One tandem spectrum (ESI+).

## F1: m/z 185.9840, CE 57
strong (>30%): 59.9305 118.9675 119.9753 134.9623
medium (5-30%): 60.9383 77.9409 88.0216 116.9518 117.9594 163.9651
Reads as inorganic or metal-containing ion. (p = 0.65) The spectrum may be mixed. Elutes at 1.2 min.

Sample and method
Organism listed for the study: Eggerthella lenta
MS platform: Thermo Q Exactive HF hybrid Orbitrap
Sample: strain: c; material: Bacterial culture supernatant; arg group: R
Dataset: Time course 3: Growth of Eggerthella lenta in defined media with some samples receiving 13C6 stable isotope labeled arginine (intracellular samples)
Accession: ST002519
